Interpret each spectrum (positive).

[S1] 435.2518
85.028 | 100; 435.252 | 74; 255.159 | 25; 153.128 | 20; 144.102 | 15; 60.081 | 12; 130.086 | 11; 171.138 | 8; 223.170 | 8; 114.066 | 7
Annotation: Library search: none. Candidate ion formulas, none certain: C23H36ClN4O2+ 0.11; C20H39N2O6S+ 0.09. Small ions: 171.138 C10H19O2+, 153.128 C10H17O+, 144.102 C7H14NO2+, 114.066 C4H8N3O+, 85.028 C4H5O2+, 60.081 C3H10N+. It comes off at 204 s.

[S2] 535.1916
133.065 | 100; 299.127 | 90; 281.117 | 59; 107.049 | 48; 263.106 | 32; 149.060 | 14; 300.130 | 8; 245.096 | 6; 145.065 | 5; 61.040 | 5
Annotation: Tentatively N-phenylacetyl-methionine, CSCCC(NC(=O)Cc1ccccc1)C(=O)O (C13H17NO3S, [2M+H]+). This ion alone may not settle the call. It comes off at 211 s.
Fragment ions: m/z 107.049 C7H7O+ | m/z 133.065 C9H9O+ | m/z 145.065 C10H9O+ | m/z 149.060 C9H9O2+

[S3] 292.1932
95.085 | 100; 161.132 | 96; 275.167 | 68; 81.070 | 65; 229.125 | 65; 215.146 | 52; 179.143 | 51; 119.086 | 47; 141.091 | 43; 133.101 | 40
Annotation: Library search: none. Candidate ion formulas, none certain: C14H30NO3S+ 0.81. The first would be C14H29NO3S as [M+H]+. Under C14H30NO3S+: fragments: 275.167 C14H27O3S+, 229.125 C12H21O2S+, 215.146 C12H23OS+, 179.143 C12H19O+, 161.132 C12H17+, 141.091 C8H13O2+, 133.101 C10H13+, 119.086 C9H11+, 95.085 C7H11+, 81.070 C6H9+. Precursor loses NH3 to 275.167. It comes off at 209 s.

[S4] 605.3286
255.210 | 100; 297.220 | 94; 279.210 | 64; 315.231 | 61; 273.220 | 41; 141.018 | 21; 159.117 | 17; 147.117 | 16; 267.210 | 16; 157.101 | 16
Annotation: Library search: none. Candidate ion formulas, none certain: C28H49N2O12+ 0.14. Small ions: 159.117 C12H15+, 157.101 C12H13+, 147.117 C11H15+. It comes off at 209 s.

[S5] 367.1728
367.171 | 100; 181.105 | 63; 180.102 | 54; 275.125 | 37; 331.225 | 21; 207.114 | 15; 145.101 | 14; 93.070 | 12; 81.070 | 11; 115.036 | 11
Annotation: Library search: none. Formula: undetermined. Small ions: 145.101 C11H13+, 93.070 C7H9+, 81.070 C6H9+. It comes off at 215 s.

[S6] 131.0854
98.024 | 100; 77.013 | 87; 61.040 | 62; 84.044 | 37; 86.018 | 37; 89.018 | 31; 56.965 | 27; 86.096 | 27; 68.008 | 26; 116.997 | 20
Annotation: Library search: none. Formula: undetermined. It comes off at 205 s.

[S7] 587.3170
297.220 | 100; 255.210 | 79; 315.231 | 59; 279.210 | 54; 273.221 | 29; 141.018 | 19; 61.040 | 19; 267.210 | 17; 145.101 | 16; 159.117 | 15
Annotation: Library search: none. Formula: undetermined. Small ions: 159.117 C12H15+, 145.101 C11H13+. It comes off at 209 s.

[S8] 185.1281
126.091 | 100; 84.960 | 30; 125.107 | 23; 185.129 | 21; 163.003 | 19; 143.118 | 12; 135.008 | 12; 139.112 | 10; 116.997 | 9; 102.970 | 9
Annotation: Likely formula C9H16N2O2 ([M+H]+, ion C9H17N2O2+). It comes off at 212 s.
Fragment ions: m/z 125.107 C7H13N2+ (loss of C2H4O2) | m/z 126.091 C7H12NO+ (loss of C2H5NO) | m/z 143.118 C7H15N2O+ (loss of C2H2O) | m/z 185.129 precursor
Chance of each structure for C9H16N2O2 [M+H]+: N-[3-(2-oxopyrrolidin-1-yl)propyl]acetamide, CC(=O)NCCCN1CCCC1=O: 0.46 | something else: 0.54

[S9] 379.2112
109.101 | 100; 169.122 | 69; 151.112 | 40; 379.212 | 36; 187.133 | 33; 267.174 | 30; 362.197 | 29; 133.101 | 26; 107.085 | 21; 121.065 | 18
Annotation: Likely formula C21H30O6 ([M+H]+, ion C21H31O6+). It comes off at 199 s.
Fragment ions: m/z 107.085 C8H11+ | m/z 109.101 C8H13+ | m/z 121.065 C8H9O+ | m/z 133.101 C10H13+ | m/z 151.112 C10H15O+ | m/z 169.122 C10H17O2+ | m/z 187.133 C10H19O3+ | m/z 267.174 C19H23O+ | m/z 379.212 precursor

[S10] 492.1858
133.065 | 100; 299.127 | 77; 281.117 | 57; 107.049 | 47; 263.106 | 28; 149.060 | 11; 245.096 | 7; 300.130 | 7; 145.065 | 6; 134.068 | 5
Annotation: Tentatively Enterolactone 3''-glucuronide, O=C1OCC(Cc2cccc(OC3OC(C(=O)O)C(O)C(O)C3O)c2)C1Cc1cccc(O)c1 or a related isomer (C24H26O10, [M+NH4]+). It comes off at 211 s.
Fragment ions: m/z 107.049 C7H7O+ | m/z 133.065 C9H9O+ | m/z 145.065 C10H9O+ | m/z 149.060 C9H9O2+ | m/z 245.096 C18H13O+ | m/z 263.106 C18H15O2+ | m/z 281.117 C18H17O3+ | m/z 299.127 C18H19O4+
Chance of each structure for C24H26O10 [M+NH4]+: Enterolactone 3''-glucuronide, O=C1OCC(Cc2cccc(OC3OC(C(=O)O)C(O)C(O)C3O)c2)C1Cc1cccc(O)c1: 0.26 | Enterolactone 3'-glucuronide, O=C1OCC(Cc2cccc(O)c2)C1Cc1cccc(OC2OC(C(=O)O)C(O)C(O)C2O)c1: 0.24 | something else: 0.50

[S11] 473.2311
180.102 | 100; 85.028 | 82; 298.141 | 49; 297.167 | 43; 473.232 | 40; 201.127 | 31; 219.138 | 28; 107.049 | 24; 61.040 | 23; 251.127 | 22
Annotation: Tentative composition C22H37N2O7S+. It comes off at 211 s.
Fragment ions: m/z 85.028 C4H5O2+ | m/z 107.049 C7H7O+ | m/z 180.102 C10H14NO2+ | m/z 201.127 C14H17O+ | m/z 219.138 C14H19O2+ | m/z 251.127 C14H19O4+ | m/z 298.141 C15H22O6+• | m/z 473.232 precursor
Chance of each structure for C22H36N2O7S [M+H]+: CCCC=CC=CC(CC(=O)OC(CC(=O)[O-])C[N+](C)(C)C)SCC(NC(C)=O)C(=O)O (in silico): 0.11 | something else: 0.89

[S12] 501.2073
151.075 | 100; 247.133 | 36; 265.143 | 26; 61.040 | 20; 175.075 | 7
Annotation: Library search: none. Candidate ion formulas, none certain: C22H33N2O11+ 0.46. It comes off at 209 s.

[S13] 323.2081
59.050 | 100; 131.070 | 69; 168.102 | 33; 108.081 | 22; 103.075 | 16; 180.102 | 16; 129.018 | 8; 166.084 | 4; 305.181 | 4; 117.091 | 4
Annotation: Tentative composition C15H31O7+. A better scan would help confirm this. It comes off at 207 s.
Fragment ions: m/z 59.050 C3H7O+ | m/z 103.075 C5H11O2+ | m/z 117.091 C6H13O2+ | m/z 129.018 C5H5O4+ | m/z 131.070 C6H11O3+

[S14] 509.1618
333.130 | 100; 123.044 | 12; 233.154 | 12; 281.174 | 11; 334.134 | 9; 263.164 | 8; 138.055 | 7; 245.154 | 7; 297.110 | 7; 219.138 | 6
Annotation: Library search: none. Candidate ion formulas, none certain: C19H29N2O14+ 0.49. Precursor loses C6H8O6 to 333.130. Small ions: 123.044 C7H7O2+. It comes off at 201 s.

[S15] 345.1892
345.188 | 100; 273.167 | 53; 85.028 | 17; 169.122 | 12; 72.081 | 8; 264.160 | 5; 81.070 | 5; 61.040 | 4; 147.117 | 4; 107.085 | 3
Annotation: Likely formula C15H30O7 ([M+Na]+, ion C15H30NaO7+). This ion alone may not settle the call. It comes off at 204 s.
Fragment ions: m/z 81.070 C6H9+ | m/z 85.028 C4H5O2+ | m/z 107.085 C8H11+ | m/z 147.117 C11H15+ | m/z 169.122 C10H17O2+ | m/z 273.167 C12H26NaO5+ (loss of C3H4O2) | m/z 345.188 precursor

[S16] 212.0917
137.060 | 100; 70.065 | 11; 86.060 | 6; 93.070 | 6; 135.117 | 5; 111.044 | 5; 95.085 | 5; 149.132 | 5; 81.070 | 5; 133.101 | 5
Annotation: Likely formula C10H13NO4 ([M+H]+, ion C10H14NO4+). It comes off at 198 s.
Fragment ions: m/z 70.065 C4H8N+ | m/z 81.070 C6H9+ | m/z 86.060 C4H8NO+ | m/z 93.070 C7H9+ | m/z 95.085 C7H11+ | m/z 111.044 C6H7O2+ | m/z 137.060 C8H9O2+ (loss of C2H5NO2)
Chance of each structure for C10H13NO4 [M+H]+: 2-[(4-hydroxy-3-methoxyphenyl)methylamino]acetic acid, COc1cc(CNCC(=O)O)ccc1O: 0.13 | something else: 0.87

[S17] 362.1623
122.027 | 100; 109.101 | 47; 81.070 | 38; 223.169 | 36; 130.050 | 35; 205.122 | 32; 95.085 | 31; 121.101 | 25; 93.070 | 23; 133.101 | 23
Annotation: Likely formula C16H27NO6S ([M+H]+, ion C16H28NO6S+). It comes off at 200 s.
Fragment ions: m/z 81.070 C6H9+ | m/z 93.070 C7H9+ | m/z 95.085 C7H11+ | m/z 109.101 C8H13+ | m/z 121.101 C9H13+ | m/z 122.027 C3H8NO2S+ | m/z 130.050 C5H8NO3+ | m/z 133.101 C10H13+ | m/z 205.122 C13H17O2+ | m/z 223.169 C14H23O2+

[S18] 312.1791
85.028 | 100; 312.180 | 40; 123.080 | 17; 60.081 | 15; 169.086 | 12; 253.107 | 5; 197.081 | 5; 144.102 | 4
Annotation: Tentative composition C16H26NO5+. It comes off at 201 s.
Fragment ions: m/z 60.081 C3H10N+ | m/z 85.028 C4H5O2+ | m/z 123.080 C8H11O+ | m/z 144.102 C7H14NO2+ | m/z 169.086 C9H13O3+ | m/z 197.081 C10H13O4+ | m/z 253.107 C13H17O5+ (loss of C3H9N) | m/z 312.180 precursor

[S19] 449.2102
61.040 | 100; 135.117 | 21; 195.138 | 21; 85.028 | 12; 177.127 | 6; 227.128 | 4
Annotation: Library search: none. Candidate ion formulas, none certain: C23H33N2O5S+ 0.29. Small ions: 135.117 C10H15+, 85.028 C4H5O2+. It comes off at 199 s.

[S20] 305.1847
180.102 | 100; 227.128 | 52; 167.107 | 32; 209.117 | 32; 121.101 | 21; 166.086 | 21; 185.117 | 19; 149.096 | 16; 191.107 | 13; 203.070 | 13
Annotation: Tentative composition C17H25N2O3+. A better scan would help confirm this. It comes off at 202 s.
Fragment ions: m/z 121.101 C9H13+ | m/z 149.096 C10H13O+ | m/z 166.086 C9H12NO2+ | m/z 167.107 C10H15O2+ | m/z 180.102 C10H14NO2+ | m/z 185.117 C10H17O3+ | m/z 191.107 C12H15O2+ | m/z 203.070 C12H11O3+ | m/z 209.117 C12H17O3+ (loss of C5H8N2)

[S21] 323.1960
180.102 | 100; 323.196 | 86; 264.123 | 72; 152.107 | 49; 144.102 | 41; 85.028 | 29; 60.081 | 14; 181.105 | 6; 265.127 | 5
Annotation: Likely formula C17H26N2O4 ([M+H]+, ion C17H27N2O4+). It comes off at 198 s.
Fragment ions: m/z 60.081 C3H10N+ | m/z 85.028 C4H5O2+ | m/z 144.102 C7H14NO2+ | m/z 152.107 C9H14NO+ | m/z 180.102 C10H14NO2+ | m/z 264.123 C14H18NO4+ (loss of C3H9N) | m/z 323.196 precursor
Chance of each structure for C17H26N2O4 [M+H]+: CCCCc1ccc(C(=O)OC(CC(=O)[O-])C[N+](C)(C)C)nc1 (in silico): 0.17 | something else: 0.83

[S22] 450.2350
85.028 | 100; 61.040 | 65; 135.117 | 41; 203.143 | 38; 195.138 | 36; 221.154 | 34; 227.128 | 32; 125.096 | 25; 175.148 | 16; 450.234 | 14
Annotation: Tentative composition C20H36NO10+. A better scan would help confirm this. It comes off at 204 s.
Fragment ions: m/z 85.028 C4H5O2+ | m/z 125.096 C8H13O+ | m/z 135.117 C10H15+ | m/z 175.148 C13H19+ | m/z 195.138 C12H19O2+ | m/z 203.143 C14H19O+ | m/z 221.154 C14H21O2+ | m/z 227.128 C12H19O4+ | m/z 450.234 precursor

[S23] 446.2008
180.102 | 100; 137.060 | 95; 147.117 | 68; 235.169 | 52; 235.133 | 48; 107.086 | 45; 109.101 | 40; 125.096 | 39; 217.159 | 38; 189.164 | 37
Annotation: Tentative composition C20H32NO10+. It comes off at 212 s.
Fragment ions: m/z 107.086 C8H11+ | m/z 109.101 C8H13+ | m/z 125.096 C8H13O+ | m/z 137.060 C8H9O2+ | m/z 147.117 C11H15+ | m/z 180.102 C10H14NO2+ | m/z 189.164 C14H21+ | m/z 217.159 C15H21O+ | m/z 235.133 C14H19O3+ | m/z 235.169 C15H23O2+

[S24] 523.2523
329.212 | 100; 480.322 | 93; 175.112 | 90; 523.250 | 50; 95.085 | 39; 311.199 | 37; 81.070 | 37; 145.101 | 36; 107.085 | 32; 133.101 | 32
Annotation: Tentative composition C27H39O10+. It comes off at 204 s.
Fragment ions: m/z 81.070 C6H9+ | m/z 95.085 C7H11+ | m/z 107.085 C8H11+ | m/z 133.101 C10H13+ | m/z 145.101 C11H13+ | m/z 175.112 C12H15O+ | m/z 311.199 C21H27O2+ | m/z 329.212 C21H29O3+ | m/z 523.250 precursor
Chance of each structure: Tetrahydroaldosterone-3-glucuronide, CC12CCC(OC3OC(C(=O)O)C(O)C(O)C3O)CC1CCC1C2C2CC3(C(O)O2)C(C(=O)CO)CCC13 as [M+H-H2O]+: 0.09 | CC12CCC(=O)C=C1CCC1C2CCC2(C)C1CCC2(O)C(=O)COC1OC(C(=O)O)C(O)C(O)C1O as [M+H]+: 0.03 | something else: 0.88

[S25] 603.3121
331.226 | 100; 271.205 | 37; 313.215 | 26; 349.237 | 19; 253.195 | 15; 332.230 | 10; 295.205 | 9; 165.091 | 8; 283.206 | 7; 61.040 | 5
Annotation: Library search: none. Candidate ion formulas, none certain: C28H47N2O12+ 0.21. It comes off at 214 s.

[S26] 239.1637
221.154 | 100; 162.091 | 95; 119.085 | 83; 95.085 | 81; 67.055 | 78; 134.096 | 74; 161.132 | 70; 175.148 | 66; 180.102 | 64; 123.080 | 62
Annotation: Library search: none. Formula: undetermined. Precursor loses H2O to 221.154, CH2O2 + H2O to 175.148. Small ions: 161.132 C12H17+, 123.080 C8H11O+, 119.085 C9H11+, 95.085 C7H11+, 67.055 C5H7+. It comes off at 201 s.

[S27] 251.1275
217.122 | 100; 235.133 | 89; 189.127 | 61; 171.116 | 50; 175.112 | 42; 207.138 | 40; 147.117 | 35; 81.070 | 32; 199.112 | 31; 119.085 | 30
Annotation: Likely formula C14H18O4 ([M+H]+, ion C14H19O4+). A better scan would help confirm this. It comes off at 203 s.
Fragment ions: m/z 81.070 C6H9+ | m/z 119.085 C9H11+ | m/z 147.117 C11H15+ | m/z 171.116 C13H15+ (loss of CH4O4) | m/z 175.112 C12H15O+ (loss of C2H4O3) | m/z 189.127 C13H17O+ (loss of CH2O3) | m/z 207.138 C13H19O2+ (loss of CO2)

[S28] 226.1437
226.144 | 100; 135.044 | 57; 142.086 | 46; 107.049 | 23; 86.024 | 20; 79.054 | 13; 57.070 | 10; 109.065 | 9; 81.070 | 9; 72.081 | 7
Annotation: The ion is C12H20NO3+. It comes off at 206 s.
Fragment ions: m/z 57.070 C4H9+ | m/z 72.081 C4H10N+ | m/z 79.054 C6H7+ | m/z 81.070 C6H9+ | m/z 86.024 C3H4NO2+ | m/z 107.049 C7H7O+ | m/z 109.065 C7H9O+ | m/z 142.086 C7H12NO2+ (loss of C5H8O) | m/z 226.144 precursor

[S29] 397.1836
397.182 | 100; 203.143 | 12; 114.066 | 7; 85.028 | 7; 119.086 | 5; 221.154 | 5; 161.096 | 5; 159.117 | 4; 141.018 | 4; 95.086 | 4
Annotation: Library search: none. Formula: undetermined. Small ions: 159.117 C12H15+, 119.086 C9H11+, 95.086 C7H11+, 85.028 C4H5O2+. It comes off at 210 s.

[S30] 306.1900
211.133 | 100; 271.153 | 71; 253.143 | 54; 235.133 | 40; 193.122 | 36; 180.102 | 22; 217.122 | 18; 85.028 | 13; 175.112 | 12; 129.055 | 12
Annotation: Tentative composition C14H28NO6+. It comes off at 197 s.
Fragment ions: m/z 85.028 C4H5O2+ | m/z 129.055 C6H9O3+ | m/z 175.112 C12H15O+ | m/z 193.122 C12H17O2+ | m/z 211.133 C12H19O3+ (loss of C2H9NO3) | m/z 217.122 C14H17O2+ (loss of H11NO4) | m/z 235.133 C14H19O3+ (loss of H9NO3) | m/z 253.143 C14H21O4+ (loss of 2 H2O + NH3) | m/z 271.153 C14H23O5+ (loss of H2O + NH3)

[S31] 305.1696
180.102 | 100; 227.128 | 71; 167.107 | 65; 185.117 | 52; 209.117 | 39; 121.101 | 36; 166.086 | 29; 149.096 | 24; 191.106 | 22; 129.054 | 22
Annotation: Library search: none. Candidate ion formulas, none certain: C13H25N2O6+ 0.31. Small ions: 149.096 C10H13O+, 121.101 C9H13+. It comes off at 204 s.

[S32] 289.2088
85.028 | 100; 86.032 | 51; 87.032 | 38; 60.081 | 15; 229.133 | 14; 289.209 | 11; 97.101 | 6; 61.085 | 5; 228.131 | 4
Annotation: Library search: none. Formula: undetermined. Small ions: 85.028 C4H5O2+, 60.081 C3H10N+. It comes off at 202 s.

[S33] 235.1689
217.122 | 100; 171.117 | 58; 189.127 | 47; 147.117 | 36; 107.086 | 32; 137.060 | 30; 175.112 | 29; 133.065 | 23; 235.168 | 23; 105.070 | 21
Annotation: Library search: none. Formula: undetermined. Precursor loses C2H6O to 189.127. Small ions: 147.117 C11H15+, 107.086 C8H11+, 105.070 C8H9+. It comes off at 215 s.

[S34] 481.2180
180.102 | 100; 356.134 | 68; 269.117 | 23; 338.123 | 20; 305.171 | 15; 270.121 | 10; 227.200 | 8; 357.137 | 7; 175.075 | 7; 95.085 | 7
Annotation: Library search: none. Candidate ion formulas, none certain: C23H33N2O9+ 0.39. Small ions: 95.085 C7H11+. It comes off at 210 s.

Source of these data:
Organism or sample type: Homo sapiens
Instrument: Q Exactive
Sample: clinical group: no diabetes, overweight; material: urine; method: C18 RP-UHPLC, positive mode, Q Exactive
Project: IIN - Seed Urine Data
MassIVE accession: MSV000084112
